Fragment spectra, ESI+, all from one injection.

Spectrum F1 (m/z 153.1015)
53.0414:2064 66.0356:2242 67.0552:505[C5H7+ (loss of C3H6N2O)] 68.0507:823[C4H6N+ (loss of C4H7NO)] 77.0397:639[C6H5+ (loss of C2H8N2O)] 80.0502:3113[C5H6N+ (loss of C3H7NO)] 82.0649:668[C5H8N+ (loss of C3H5NO)] 93.0582:738 94.0649:2079[C6H8N+ (loss of C2H5NO)] 95.0600:876[C5H7N2+ (loss of C3H6O)] 107.0590:2001 108.0721:624 109.0754:1472[C6H9N2+ (loss of C2H4O)] 121.0753:6016[C7H9N2+ (loss of CH4O)] 122.0823:4700 123.0904:6313 135.0907:10000[C8H11N2+ (loss of H2O)] 153.1015:3025[C8H13N2O+ precursor]
ID: Ion C8H13N2O+, likely [M+H]+ of C8H12N2O; structure open. Retention time: 184 s.
Possible structures for C8H12N2O [M+H]+ (probability): 2-(3,6-dimethylpyrazin-2-yl)ethanol, Cc1cnc(C)c(CCO)n1, p=0.14; CCc1cncc(CCO)n1 (in silico), p=0.04; Cc1cnc(CCO)c(C)n1 (in silico), p=0.03; CCc1cnc(CCO)cn1 (in silico), p=0.03; none of these, p=0.76

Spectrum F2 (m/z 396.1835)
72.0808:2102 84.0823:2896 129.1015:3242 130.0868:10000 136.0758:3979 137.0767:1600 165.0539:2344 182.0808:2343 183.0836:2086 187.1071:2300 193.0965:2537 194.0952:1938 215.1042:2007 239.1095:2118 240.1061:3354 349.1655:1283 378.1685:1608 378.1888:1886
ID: Mass differences fit C12H20O10 to 72.0808. Fragments with one fitting formula: 72.0808 C4H10N+. No confident formula. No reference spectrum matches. Retention time: 178 s.

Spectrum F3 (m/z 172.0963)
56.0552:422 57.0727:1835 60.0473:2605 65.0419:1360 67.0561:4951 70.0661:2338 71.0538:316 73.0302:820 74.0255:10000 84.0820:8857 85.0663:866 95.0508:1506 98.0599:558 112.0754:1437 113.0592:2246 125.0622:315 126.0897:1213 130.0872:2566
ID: Tentative composition C8H14NO3+. The call may need more than this one scan. Some main peaks are unassigned, so the spectrum may be mixed. Retention time: 182 s.

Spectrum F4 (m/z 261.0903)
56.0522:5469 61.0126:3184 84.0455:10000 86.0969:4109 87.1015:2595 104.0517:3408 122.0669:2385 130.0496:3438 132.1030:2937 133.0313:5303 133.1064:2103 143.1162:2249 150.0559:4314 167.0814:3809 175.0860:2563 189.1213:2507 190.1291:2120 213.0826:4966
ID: Fragments with one fitting formula: 132.1030 C6H14NO2+, 130.0496 C5H8NO3+, 86.0969 C5H12N+, 84.0455 C4H6NO+. Possible markers: 86.0969 (leucine or isoleucine immonium), 84.0455 (glutamate or glutamine fragment). No confident formula. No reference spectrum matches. Retention time: 183 s.

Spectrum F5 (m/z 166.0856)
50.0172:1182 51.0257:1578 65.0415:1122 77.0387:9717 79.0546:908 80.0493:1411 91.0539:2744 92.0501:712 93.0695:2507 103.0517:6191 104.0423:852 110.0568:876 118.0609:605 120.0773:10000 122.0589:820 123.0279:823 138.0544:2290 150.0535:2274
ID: Mass differences fit C2H4 to 138.0544, C2H5NO2 to 91.0539. Fragments with one fitting formula: 92.0501 C6H6N+, 91.0539 C7H7+, 80.0493 C5H6N+, 79.0546 C6H7+, 77.0387 C6H5+. Possible markers: 91.0539 (benzyl or tropylium). No confident formula. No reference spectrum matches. Retention time: 182 s.

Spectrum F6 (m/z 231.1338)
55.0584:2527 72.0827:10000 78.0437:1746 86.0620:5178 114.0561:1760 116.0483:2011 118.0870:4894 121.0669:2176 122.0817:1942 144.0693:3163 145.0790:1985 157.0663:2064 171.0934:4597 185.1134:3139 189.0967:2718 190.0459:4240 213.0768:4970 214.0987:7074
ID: The ion is C10H19N2O4+. May be an in-source fragment. Some main peaks are unassigned, so the spectrum may be mixed. Retention time: 183 s.

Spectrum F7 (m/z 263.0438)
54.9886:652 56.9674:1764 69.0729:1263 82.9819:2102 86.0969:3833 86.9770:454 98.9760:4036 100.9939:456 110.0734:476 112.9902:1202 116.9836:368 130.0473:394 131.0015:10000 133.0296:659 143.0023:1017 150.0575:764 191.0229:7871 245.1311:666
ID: Mass differences fit C5H8O4 to 131.0015, C6H12O6 to 82.9819. No confident formula. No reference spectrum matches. Retention time: 179 s.

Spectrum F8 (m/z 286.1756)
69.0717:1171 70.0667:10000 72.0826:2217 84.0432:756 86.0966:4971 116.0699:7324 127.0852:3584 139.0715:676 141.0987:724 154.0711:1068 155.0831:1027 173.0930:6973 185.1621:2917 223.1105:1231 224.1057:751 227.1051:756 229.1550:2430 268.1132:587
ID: The ion is C13H24N3O4+. A better scan would help confirm this. Retention time: 181 s.

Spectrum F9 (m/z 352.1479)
70.0653:997[C4H8N+] 96.0442:1314[C5H6NO+] 127.0841:1763[C4H12N2NaO+] 145.0663:2332 150.0572:1460 172.0339:977[C3H7N3NaO4+ (loss of C11H16O2)] 190.0479:2361[C8H9NNaO3+ (loss of C6H14N2O3)] 203.1265:1486 228.0674:1125[C13H10NO3+ (loss of CH13N2NaO3)] 247.1001:1522 249.1454:940 253.0711:948[C12H13O6+ (loss of C2H10N3Na)] 253.1122:1185 261.0726:962[C12H14NaO5+ (loss of C2H9N3O)] 277.1177:1736 282.1479:1752 334.1326:8018 352.1471:10000[C14H23N3NaO6+ precursor]
ID: The ion is C14H23N3NaO6+. This ion alone may not settle the call. Retention time: 183 s.

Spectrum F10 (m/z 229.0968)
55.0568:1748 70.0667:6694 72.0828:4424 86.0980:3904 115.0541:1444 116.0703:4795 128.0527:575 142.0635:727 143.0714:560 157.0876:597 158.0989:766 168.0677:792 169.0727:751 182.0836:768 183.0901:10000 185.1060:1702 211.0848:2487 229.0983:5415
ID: The ion is C13H13N2O2+. A better scan would help confirm this. Retention time: 182 s.

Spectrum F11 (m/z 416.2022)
69.0724:415 70.0671:928 76.0409:408 84.0456:458[C4H6NO+] 98.0968:638[C6H12N+] 116.0712:1006[C5H10NO2+] 144.1017:10000[C7H14NO2+] 180.0625:368 201.0866:458[C8H13N2O4+] 227.0986:1168 227.1149:560 228.1145:512 236.1268:521[C13H18NO3+ (loss of C5H12N2O5)] 245.1048:506 273.1440:2366[C12H21N2O5+ (loss of C6H9NO3)] 301.1403:1674[C13H21N2O6+ (loss of C5H9NO2)] 370.1385:497 398.2476:838
ID: Tentative composition C18H30N3O8+. Retention time: 183 s.

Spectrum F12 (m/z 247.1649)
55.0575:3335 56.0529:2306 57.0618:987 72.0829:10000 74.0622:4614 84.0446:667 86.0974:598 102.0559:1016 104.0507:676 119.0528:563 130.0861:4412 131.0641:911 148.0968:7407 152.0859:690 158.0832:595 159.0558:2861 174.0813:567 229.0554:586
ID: Fragments with one fitting formula: 148.0968 C6H14NO3+, 102.0559 C4H8NO2+, 86.0974 C5H12N+, 84.0446 C4H6NO+. No confident formula. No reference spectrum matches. Retention time: 181 s.

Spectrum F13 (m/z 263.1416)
56.0518:750 69.0712:1786[C5H9+ (loss of C6H14N2O3S)] 82.9827:701 84.0470:1030 86.0977:10000[C5H12N+ (loss of C6H11NO3S)] 98.9776:1702 130.0558:776 131.0021:3398 133.0312:512[C5H9O2S+ (loss of C6H14N2O)] 133.0498:512 135.0256:687[C8H7S+ (loss of C3H16N2O3)] 150.0569:2102 167.0789:612 175.0917:939 191.0186:2844 200.0777:670 217.1402:1046 263.1395:3821[C11H23N2O3S+ precursor]
ID: Tentatively H-Ile-Met-OH, CCC(C)C(N)C(=O)NC(CCSC)C(=O)O or a related isomer (C11H22N2O3S, [M+H]+). Retention time: 182 s.
Possible structures for C11H22N2O3S [M+H]+ (probability): H-Ile-Met-OH, CCC(C)C(N)C(=O)NC(CCSC)C(=O)O, p=0.18; Leu-met, CSCCC(NC(=O)C(N)CC(C)C)C(=O)O, p=0.09; none of these, p=0.73

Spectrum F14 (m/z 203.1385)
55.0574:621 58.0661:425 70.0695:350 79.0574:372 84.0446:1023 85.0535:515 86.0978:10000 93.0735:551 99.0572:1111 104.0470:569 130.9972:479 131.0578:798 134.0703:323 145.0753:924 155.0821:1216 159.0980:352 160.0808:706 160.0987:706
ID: Tentative composition C9H19N2O3+. The call may need more than this one scan. Retention time: 178 s.

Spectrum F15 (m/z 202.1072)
55.0587:762 56.0533:1243 73.0674:435 84.0456:10000[C4H6NO+ (loss of C5H10O3)] 130.0503:2043[C5H8NO3+ (loss of C4H8O)]
ID: Ion C9H16NO4+, likely [M+H]+ of C9H15NO4; structure open. Class: Carboxylic acids and derivatives. Retention time: 181 s.

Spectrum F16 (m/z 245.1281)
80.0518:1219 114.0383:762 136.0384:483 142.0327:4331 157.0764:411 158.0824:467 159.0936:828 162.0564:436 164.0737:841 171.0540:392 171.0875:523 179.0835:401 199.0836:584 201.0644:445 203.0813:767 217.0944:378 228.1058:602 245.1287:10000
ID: Ion C14H17N2O2+, likely [M+H]+ of C14H16N2O2; structure open. Retention time: 180 s.

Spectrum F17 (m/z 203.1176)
77.0394:1233[C6H5+ (loss of C6H10N2O)] 89.0384:737[C7H5+ (loss of C5H10N2O)] 90.0473:458 91.0544:703[C7H7+ (loss of C5H8N2O)] 104.0480:1232 115.0536:3577[C9H7+ (loss of C3H8N2O)] 116.0483:985[C8H6N+ (loss of C4H9NO)] 117.0573:3635 118.0653:1191[C8H8N+ (loss of C4H7NO)] 130.0646:1147[C9H8N+ (loss of C3H7NO)] 131.0709:437 132.0445:4468[C8H6NO+ (loss of C4H9N)] 132.0804:5093[C9H10N+ (loss of C3H5NO)] 140.0495:2036[C10H6N+ (loss of C2H9NO)] 142.0645:6006[C10H8N+ (loss of C2H7NO)] 158.0964:530[C11H12N+ (loss of CH3NO)] 160.0756:10000[C10H10NO+ (loss of C2H5N)] 203.1184:3413[C12H15N2O+ precursor]
ID: Tentatively 2'-methylspiro[1H-indole-3,3'-pyrrolidine]-2-one, CC1NCCC12C(=O)Nc1ccccc12 or a related isomer (C12H14N2O, [M+H]+). Retention time: 183 s.
Possible structures for C12H14N2O [M+H]+ (probability): 2'-methylspiro[1H-indole-3,3'-pyrrolidine]-2-one, CC1NCCC12C(=O)Nc1ccccc12, p=0.35; none of these, p=0.65

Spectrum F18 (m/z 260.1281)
51.0266:330 77.0402:3679 81.0345:302 86.0965:475[C5H12N+ (loss of C10H6O3)] 91.0556:2386 93.0708:1603[C7H9+ (loss of C8H9NO3)] 103.0554:2759[C8H7+ (loss of C7H11NO3)] 121.0647:10000[C8H9O+ (loss of C7H9NO2)] 122.0600:3530[C7H8NO+ (loss of C8H10O2)] 132.1005:581 140.0707:595[C7H10NO2+ (loss of C8H8O)] 189.1252:347 214.0991:320 242.1184:4375[C15H16NO2+ (loss of H2O)] 260.1257:1647[C15H18NO3+ precursor]
ID: Ion C15H18NO3+, likely [M+H]+ of C15H17NO3; structure open. Retention time: 181 s.

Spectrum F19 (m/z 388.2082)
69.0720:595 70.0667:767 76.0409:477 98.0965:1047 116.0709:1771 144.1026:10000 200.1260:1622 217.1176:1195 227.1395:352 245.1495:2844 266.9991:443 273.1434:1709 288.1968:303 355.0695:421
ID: Fragments with one fitting formula: 116.0709 C5H10NO2+, 98.0965 C6H12N+. No confident formula. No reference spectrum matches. Retention time: 179 s.

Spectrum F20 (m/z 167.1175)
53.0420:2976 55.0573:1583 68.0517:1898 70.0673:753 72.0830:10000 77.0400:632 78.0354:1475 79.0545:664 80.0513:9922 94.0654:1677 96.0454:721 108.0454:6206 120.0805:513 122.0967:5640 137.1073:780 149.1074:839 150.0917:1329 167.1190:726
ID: Mass differences fit NH3 to 150.0917, CH3NO to 122.0967, C3H9N to 108.0454. Fragments with one fitting formula: 137.1073 C8H13N2+, 122.0967 C8H12N+, 120.0805 C8H10N+, 108.0454 C6H6NO+, 96.0454 C5H6NO+, 94.0654 C6H8N+, 79.0545 C6H7+. No confident formula. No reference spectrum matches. Retention time: 178 s.

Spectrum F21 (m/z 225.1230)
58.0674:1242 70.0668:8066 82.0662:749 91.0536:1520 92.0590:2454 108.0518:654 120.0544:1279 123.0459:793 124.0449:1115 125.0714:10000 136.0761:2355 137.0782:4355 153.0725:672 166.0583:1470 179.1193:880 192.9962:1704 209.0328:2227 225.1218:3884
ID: Ion C11H17N2O3+, likely [M+H]+ of C11H16N2O3; structure open. Retention time: 178 s.

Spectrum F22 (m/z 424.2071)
86.0973:1393[C5H12N+] 91.0540:535[C7H7+] 120.0812:2866[C8H10N+] 136.0748:10000[C8H10NO+] 148.0597:890[C5H10NO4+] 166.0857:3669[C9H12NO2+] 177.0984:1558 194.0813:1318[C10H12NO3+] 205.1109:499 223.1091:2756[C11H15N2O3+] 249.1586:8188[C14H21N2O2+ (loss of C6H9NO5)] 261.1399:1250[C18H17N2+ (loss of C2H13NO7)] 277.1505:1449 277.1637:709[C13H25O6+ (loss of C7H5N3O)] 293.1845:497[C16H25N2O3+ (loss of C4H5NO4)] 406.1536:858 406.1911:546 424.2022:3538
ID: Tentatively Tyr-Leu-Glu, CC(C)CC(NC(=O)C(N)Cc1ccc(O)cc1)C(=O)NC(CCC(=O)O)C(=O)O or a related isomer (C20H29N3O7, [M+H]+). Retention time: 181 s.
Possible structures for C20H29N3O7 [M+H]+ (probability): Tyr-Leu-Glu, CC(C)CC(NC(=O)C(N)Cc1ccc(O)cc1)C(=O)NC(CCC(=O)O)C(=O)O, p=0.19; Tyr-Ile-Glu, CCC(C)C(NC(=O)C(N)Cc1ccc(O)cc1)C(=O)NC(CCC(=O)O)C(=O)O, p=0.04; none of these, p=0.77

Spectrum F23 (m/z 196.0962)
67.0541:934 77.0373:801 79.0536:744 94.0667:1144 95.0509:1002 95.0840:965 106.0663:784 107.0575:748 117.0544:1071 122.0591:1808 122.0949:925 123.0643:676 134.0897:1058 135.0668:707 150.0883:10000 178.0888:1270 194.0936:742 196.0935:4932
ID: Ion C10H14NO3+, likely [M+H]+ of C10H13NO3; structure open. Retention time: 181 s.

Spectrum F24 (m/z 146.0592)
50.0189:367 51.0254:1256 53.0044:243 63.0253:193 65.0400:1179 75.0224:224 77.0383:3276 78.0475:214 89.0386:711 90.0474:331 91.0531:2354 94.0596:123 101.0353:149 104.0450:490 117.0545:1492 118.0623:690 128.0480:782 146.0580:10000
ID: Mass differences fit H2O to 128.0480. Fragments with one fitting formula: 89.0386 C7H5+, 77.0383 C6H5+. No confident formula. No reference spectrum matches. Retention time: 180 s.

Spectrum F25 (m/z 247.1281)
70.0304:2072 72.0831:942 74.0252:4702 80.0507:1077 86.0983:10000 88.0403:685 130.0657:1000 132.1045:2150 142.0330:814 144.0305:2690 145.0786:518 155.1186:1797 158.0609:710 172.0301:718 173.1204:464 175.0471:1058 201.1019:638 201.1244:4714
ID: The ion is C10H19N2O5+. A better scan would help confirm this. Some main peaks are unassigned, so the spectrum may be mixed. Retention time: 177 s.

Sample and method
Source given for the study: vinegar
Mass spectrometer: Agilent 5977B,  TripleTOF5600
Sample metadata: material: commercial vinegar
Study: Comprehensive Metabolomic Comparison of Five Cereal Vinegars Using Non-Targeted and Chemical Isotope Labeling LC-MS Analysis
Tags: GC-MS, LC-MS
Repository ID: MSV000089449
